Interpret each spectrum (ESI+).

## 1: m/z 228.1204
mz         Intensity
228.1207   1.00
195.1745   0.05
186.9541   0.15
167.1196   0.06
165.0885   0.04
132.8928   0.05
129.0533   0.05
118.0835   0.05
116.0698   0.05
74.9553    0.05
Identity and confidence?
Best ion formula, uncertain: C11H18NO4+. This scan alone may not settle the call. RT 115 s.

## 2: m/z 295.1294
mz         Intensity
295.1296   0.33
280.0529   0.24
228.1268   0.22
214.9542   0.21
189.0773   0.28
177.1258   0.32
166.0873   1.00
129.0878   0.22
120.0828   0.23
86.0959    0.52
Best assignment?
Likely Glutamylphenylalanine, NC(CCC(=O)NC(Cc1ccccc1)C(=O)O)C(=O)O or a close isomer (C14H18N2O5, [M+H]+). This scan alone may not settle the call. RT 115 s.
Fragment ions: 295.1296 C14H19N2O5+ precursor | 189.0773 C8H13O5+ (loss of C6H6N2) | 177.1258 C12H17O+ (loss of C2H2N2O4) | 166.0873 C9H12NO2+ (loss of C5H7NO3) | 86.0959 C5H12N+
Possible structures for C14H18N2O5 [M+H]+ (probability): Glutamylphenylalanine, NC(CCC(=O)NC(Cc1ccccc1)C(=O)O)C(=O)O: 0.39 | 4-amino-4-[(1-carboxy-2-phenylethyl)carbamoyl]butanoic acid, NC(CCC(=O)O)C(=O)NC(Cc1ccccc1)C(=O)O: 0.05 | none of these: 0.56

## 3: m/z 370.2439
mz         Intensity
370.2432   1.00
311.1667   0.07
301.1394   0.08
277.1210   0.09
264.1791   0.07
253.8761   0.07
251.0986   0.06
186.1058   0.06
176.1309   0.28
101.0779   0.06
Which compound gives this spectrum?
Best ion formula, uncertain: C16H36NO8+. This scan alone may not settle the call. RT 116 s.

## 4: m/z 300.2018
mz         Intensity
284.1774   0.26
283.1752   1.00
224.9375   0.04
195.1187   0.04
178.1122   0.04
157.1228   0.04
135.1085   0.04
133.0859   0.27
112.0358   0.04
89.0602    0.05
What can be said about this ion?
Best ion formula, uncertain: C12H30NO7+. This ion alone may not settle the call. RT 118 s.
Fragment ions: 283.1752 C12H27O7+ (loss of NH3) | 157.1228 C9H17O2+ (loss of C3H13NO5) | 133.0859 C6H13O3+ (loss of C6H17NO4) | 89.0602 C4H9O2+

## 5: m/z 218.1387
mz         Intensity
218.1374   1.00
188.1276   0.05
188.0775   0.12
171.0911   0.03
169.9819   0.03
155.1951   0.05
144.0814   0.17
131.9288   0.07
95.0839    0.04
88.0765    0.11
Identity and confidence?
Best ion formula, uncertain: C10H20NO4+. This scan alone may not settle the call. RT 118 s.

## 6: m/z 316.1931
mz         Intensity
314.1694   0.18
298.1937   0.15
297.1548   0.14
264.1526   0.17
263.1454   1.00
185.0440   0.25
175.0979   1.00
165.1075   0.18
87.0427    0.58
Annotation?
Best ion formula, uncertain: C19H26NO3+. This scan alone may not settle the call. RT 118 s.
Fragment ions: 263.1454 C19H19O+ (loss of 2 H2O + NH3) | 87.0427 C4H7O2+

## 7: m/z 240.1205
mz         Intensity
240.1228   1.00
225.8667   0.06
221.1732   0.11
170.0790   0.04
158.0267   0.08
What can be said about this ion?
Best ion formula, uncertain: C10H19NNaO4+. This ion alone may not settle the call. RT 122 s.

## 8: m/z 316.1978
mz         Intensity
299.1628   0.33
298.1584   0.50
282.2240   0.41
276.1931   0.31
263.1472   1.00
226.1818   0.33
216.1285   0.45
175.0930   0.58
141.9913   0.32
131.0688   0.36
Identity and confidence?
No annotation. RT 122 s.

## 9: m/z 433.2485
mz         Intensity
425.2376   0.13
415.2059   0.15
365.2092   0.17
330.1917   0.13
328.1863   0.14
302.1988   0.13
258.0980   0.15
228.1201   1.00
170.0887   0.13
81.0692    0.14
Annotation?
Best ion formula, uncertain: C18H38N2NaO8+. This ion alone may not settle the call. RT 126 s.
Fragment ions: 302.1988 C15H28NO5+ (loss of C3H10NNaO3)

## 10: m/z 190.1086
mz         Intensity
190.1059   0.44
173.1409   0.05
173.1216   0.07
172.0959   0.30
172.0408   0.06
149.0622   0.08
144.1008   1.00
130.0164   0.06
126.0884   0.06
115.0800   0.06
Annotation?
The ion is C8H16NO4+. This scan alone may not settle the call. RT 126 s.
Fragment ions: 190.1059 C8H16NO4+ precursor | 172.0959 C8H14NO3+ (loss of H2O) | 144.1008 C7H14NO2+ (loss of CH2O2)

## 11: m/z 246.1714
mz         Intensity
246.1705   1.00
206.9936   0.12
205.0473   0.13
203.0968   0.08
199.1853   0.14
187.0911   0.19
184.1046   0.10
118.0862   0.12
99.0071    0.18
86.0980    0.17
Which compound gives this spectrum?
Best ion formula, uncertain: C12H24NO4+. This scan alone may not settle the call. RT 127 s.

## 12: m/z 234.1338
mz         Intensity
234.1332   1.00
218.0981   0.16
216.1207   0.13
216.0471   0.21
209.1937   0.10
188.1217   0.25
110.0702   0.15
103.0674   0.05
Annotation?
The ion is C10H20NO5+. This scan alone may not settle the call. RT 127 s.

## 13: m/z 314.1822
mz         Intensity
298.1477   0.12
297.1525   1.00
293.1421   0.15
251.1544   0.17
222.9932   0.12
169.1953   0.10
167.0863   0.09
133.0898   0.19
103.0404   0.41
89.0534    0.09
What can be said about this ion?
Likely formula C12H24O8 ([M+NH4]+, ion C12H28NO8+). This scan alone may not settle the call. RT 128 s.
Fragment ions: 298.1477 C11H24NO8+ (loss of CH4) | 297.1525 C12H25O8+ (loss of NH3) | 103.0404 C4H7O3+

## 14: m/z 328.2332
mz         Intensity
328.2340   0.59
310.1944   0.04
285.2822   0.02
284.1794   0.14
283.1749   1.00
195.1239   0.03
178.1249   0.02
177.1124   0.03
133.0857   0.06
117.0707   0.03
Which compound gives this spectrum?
Tentatively CCOCCOCCOCCOCCOCCOCCO (C14H30O7, [M+NH4]+). Class: Organooxygen compounds. This scan alone may not settle the call. RT 129 s.
Fragment ions: 328.2340 C14H34NO7+ precursor | 283.1749 C12H27O7+ (loss of C2H7N) | 133.0857 C6H13O3+ (loss of C8H21NO4)
Possible structures for C14H30O7 [M+NH4]+ (probability): CCOCCOCCOCCOCCOCCOCCO: 0.57 | none of these: 0.43

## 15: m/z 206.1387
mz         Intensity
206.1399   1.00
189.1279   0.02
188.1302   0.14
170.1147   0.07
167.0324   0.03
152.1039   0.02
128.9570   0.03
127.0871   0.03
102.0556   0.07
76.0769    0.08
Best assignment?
The ion is C9H20NO4+. This scan alone may not settle the call. RT 129 s.

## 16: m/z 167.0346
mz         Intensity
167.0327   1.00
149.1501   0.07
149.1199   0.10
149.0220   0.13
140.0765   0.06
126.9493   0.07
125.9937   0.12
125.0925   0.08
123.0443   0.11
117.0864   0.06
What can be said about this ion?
Tentatively Piperonylic Acid, O=C(O)c1ccc2c(c1)OCO2 (C8H6O4, [M+H]+). RT 130 s.

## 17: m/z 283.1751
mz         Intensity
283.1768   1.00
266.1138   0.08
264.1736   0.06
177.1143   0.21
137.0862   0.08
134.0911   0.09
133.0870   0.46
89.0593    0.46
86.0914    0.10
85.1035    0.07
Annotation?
[M+H]+ of C12H26O7; a weak lead is Hexaethylene glycol, OCCOCCOCCOCCOCCOCCO or something close to it. This scan alone may not settle the call. RT 131 s.
Fragment ions: 283.1768 C12H27O7+ precursor | 133.0870 C6H13O3+ (loss of C6H14O4) | 89.0593 C4H9O2+ (loss of C8H18O5)
Possible structures for C12H26O7 [M+H]+ (probability): Hexaethylene glycol, OCCOCCOCCOCCOCCOCCO: 0.35 | none of these: 0.65

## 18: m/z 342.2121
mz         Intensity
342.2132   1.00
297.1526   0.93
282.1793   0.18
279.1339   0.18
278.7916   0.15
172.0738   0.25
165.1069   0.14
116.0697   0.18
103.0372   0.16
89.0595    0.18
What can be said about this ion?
Tentative formulas, best first: C14H32NO8+ (57% of fragment height). Mass differences fit C2H7N to 297.1526. Low-mass fragments fit 116.0697 C5H10NO2+, 103.0372 C4H7O3+, 89.0595 C4H9O2+. RT 132 s.

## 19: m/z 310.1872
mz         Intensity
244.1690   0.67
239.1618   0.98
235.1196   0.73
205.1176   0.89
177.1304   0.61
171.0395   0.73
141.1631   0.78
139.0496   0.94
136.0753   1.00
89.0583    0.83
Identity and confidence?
Best ion formula, uncertain: C13H28NO7+. This scan alone may not settle the call. RT 132 s.

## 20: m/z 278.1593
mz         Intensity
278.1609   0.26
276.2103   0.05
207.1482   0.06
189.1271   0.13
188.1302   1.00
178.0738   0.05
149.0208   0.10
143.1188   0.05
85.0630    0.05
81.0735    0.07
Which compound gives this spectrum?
No annotation. RT 132 s.

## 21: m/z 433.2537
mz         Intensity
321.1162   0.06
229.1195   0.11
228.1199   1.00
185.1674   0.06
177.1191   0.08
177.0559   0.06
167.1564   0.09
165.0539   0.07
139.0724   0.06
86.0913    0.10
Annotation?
Best ion formula, uncertain: C18H38N2NaO8+. This ion alone may not settle the call. RT 134 s.
Fragment ions: 228.1199 C9H19NNaO4+ | 177.0559 C10H9O3+

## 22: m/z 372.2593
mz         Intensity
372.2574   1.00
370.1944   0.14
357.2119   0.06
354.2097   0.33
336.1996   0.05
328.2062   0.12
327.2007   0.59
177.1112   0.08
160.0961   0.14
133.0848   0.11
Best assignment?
Best ion formula, uncertain: C16H38NO8+. This spectrum alone may not be enough to confirm it. RT 135 s.
Fragment ions: 372.2574 C16H38NO8+ precursor | 327.2007 C14H31O8+ (loss of C2H7N) | 177.1112 C8H17O4+ (loss of C8H21NO4) | 160.0961 C7H14NO3+ | 133.0848 C6H13O3+

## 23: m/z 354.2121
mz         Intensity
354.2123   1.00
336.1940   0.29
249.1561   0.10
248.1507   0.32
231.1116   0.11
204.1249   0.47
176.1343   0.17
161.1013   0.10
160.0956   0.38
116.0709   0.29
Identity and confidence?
Likely formula C15H31NO8 ([M+H]+, ion C15H32NO8+). This scan alone may not settle the call. RT 135 s.
Fragment ions: 354.2123 C15H32NO8+ precursor | 248.1507 C11H22NO5+ (loss of C4H10O3) | 204.1249 C9H18NO4+ (loss of C6H14O4) | 160.0956 C7H14NO3+ (loss of C8H18O5) | 116.0709 C5H10NO2+

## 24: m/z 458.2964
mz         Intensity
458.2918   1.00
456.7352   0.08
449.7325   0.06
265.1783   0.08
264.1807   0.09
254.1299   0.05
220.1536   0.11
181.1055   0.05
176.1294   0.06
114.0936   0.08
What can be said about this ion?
Best ion formula, uncertain: C20H44NO10+. This scan alone may not settle the call. RT 136 s.

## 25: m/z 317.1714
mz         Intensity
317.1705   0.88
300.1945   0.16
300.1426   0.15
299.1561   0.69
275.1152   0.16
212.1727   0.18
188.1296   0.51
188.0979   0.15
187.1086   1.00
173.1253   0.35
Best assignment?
Best ion formula, uncertain: C14H25N2O6+. This scan alone may not settle the call. RT 137 s.
Fragment ions: 317.1705 C14H25N2O6+ precursor | 300.1426 C14H22NO6+ (loss of NH3) | 188.1296 C9H18NO3+ (loss of C5H7NO3) | 187.1086 C8H15N2O3+ (loss of C6H10O3)
Possible structures for C14H24N2O6 [M+H]+ (probability): Mycosporine-lysine, COC1=C(NCCCCC(N)C(=O)O)CC(O)(CO)CC1=O: 0.10 | none of these: 0.90

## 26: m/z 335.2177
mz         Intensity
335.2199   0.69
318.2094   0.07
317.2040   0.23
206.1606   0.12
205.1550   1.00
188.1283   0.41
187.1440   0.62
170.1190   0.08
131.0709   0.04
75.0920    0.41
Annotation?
Tentatively CC(C)(CO)C(O)C(=O)NCCCNC(=O)C(O)C(C)(C)CO (C15H30N2O6, [M+H]+). RT 140 s.
Fragment ions: 335.2199 C15H31N2O6+ precursor | 317.2040 C15H29N2O5+ (loss of H2O) | 205.1550 C9H21N2O3+ (loss of C6H10O3) | 188.1283 C9H18NO3+ (loss of C6H13NO3) | 187.1440 C9H19N2O2+ (loss of C6H12O4) | 170.1190 C9H16NO2+ (loss of C6H15NO4) | 75.0920 C3H11N2+
Possible structures for C15H30N2O6 [M+H]+ (probability): CC(C)(CO)C(O)C(=O)NCCCNC(=O)C(O)C(C)(C)CO: 0.68 | CC(C)(CO)CC(=O)NCC(O)CNC(=O)C(O)C(C)(C)CO: 0.06 | none of these: 0.26

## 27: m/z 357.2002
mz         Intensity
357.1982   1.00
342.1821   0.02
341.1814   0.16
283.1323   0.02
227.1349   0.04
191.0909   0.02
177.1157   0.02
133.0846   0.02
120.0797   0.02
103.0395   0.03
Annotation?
Tentatively CC(C)(CO)C(O)C(=O)NCCCNC(=O)C(O)C(C)(C)CO (C15H30N2O6, [M+Na]+). This ion alone may not settle the call. RT 141 s.
Fragment ions: 357.1982 C15H30N2NaO6+ precursor | 227.1349 C9H20N2NaO3+ (loss of C6H10O3) | 191.0909 C8H15O5+ (loss of C7H15N2NaO) | 133.0846 C6H13O3+ | 103.0395 C4H7O3+

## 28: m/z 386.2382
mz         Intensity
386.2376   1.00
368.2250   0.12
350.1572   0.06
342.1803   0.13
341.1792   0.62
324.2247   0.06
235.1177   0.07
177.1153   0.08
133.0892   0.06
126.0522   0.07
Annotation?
Best ion formula, uncertain: C20H33N3NaO3+. This scan alone may not settle the call. RT 142 s.
Fragment ions: 386.2376 C20H33N3NaO3+ precursor | 341.1792 C18H26N2NaO3+ (loss of C2H7N) | 126.0522 C4H9NNaO2+

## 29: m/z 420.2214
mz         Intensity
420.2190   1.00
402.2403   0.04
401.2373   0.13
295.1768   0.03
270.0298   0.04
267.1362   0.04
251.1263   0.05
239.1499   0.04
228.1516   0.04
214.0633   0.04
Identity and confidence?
Best ion formula, uncertain: C17H35NNaO9+. This ion alone may not settle the call. RT 142 s.

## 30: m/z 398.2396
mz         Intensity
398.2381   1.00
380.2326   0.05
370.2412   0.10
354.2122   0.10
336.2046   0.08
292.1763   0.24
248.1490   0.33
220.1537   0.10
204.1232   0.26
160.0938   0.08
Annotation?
Likely formula C17H35NO9 ([M+H]+, ion C17H36NO9+). This scan alone may not settle the call. RT 143 s.
Fragment ions: 398.2381 C17H36NO9+ precursor | 370.2412 C16H36NO8+ (loss of CO) | 354.2122 C15H32NO8+ (loss of C2H4O) | 336.2046 C15H30NO7+ (loss of C2H6O2) | 292.1763 C13H26NO6+ (loss of C4H10O3) | 248.1490 C11H22NO5+ (loss of C6H14O4) | 220.1537 C10H22NO4+ (loss of C7H14O5) | 204.1232 C9H18NO4+ (loss of C8H18O5)
Possible structures for C17H35NO9 [M+H]+ (probability): O=CN(CCOCCOCCOCCO)CCOCCOCCOCCO (in silico): 0.10 | none of these: 0.90

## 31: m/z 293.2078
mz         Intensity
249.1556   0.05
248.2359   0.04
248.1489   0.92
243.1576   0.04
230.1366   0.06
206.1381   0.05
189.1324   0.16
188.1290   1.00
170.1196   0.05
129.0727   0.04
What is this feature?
Tentative formulas, best first: C13H29N2O5+ (63% of fragment height). Mass differences fit C2H7N to 248.1489. RT 144 s.

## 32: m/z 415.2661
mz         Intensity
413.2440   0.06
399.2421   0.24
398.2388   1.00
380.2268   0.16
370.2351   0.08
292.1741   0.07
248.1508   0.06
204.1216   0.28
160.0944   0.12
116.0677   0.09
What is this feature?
Best ion formula, uncertain: C17H39N2O9+. RT 144 s.
Fragment ions: 398.2388 C17H36NO9+ (loss of NH3) | 380.2268 C17H34NO8+ (loss of H2O + NH3) | 204.1216 C9H18NO4+
Possible structures for C17H35NO9 [M+NH4]+ (probability): O=CNCCOCCOCCOCCOCCOCCOCCOCCO (in silico): 0.06 | O=CN(CCOCCOCCOCCO)CCOCCOCCOCCO (in silico): 0.06 | none of these: 0.88

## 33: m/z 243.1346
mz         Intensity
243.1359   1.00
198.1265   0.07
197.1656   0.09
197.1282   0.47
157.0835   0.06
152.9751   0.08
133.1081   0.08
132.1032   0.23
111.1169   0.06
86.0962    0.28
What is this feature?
[M+H]+ of C11H18N2O4; a weak lead is Pyroglutamylleucine, CC(C)CC(NC(=O)C1CCC(=O)N1)C(=O)O or something close to it. RT 145 s.
Fragment ions: 243.1359 C11H19N2O4+ precursor | 197.1282 C10H17N2O2+ (loss of CH2O2) | 132.1032 C6H14NO2+ (loss of C5H5NO2) | 111.1169 C8H15+ (loss of C3H4N2O4) | 86.0962 C5H12N+ (loss of C6H7NO4)
Possible structures for C11H18N2O4 [M+H]+ (probability): Pyroglutamylleucine, CC(C)CC(NC(=O)C1CCC(=O)N1)C(=O)O: 0.43 | PyroglutamylIsoleucine, CCC(C)C(NC(=O)C1CCC(=O)N1)C(=O)O: 0.09 | none of these: 0.48

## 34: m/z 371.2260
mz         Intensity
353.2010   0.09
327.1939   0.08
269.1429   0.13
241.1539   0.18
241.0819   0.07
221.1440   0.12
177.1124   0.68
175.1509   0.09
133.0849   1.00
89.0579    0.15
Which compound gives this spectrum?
Low-mass fragments fit 89.0579 C4H9O2+. RT 146 s.

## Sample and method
Organism or sample type: Homo sapiens
Acquired on: maXis
Preparation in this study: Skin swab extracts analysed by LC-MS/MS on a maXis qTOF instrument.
Material: skin swab extract
Study: skin swabs
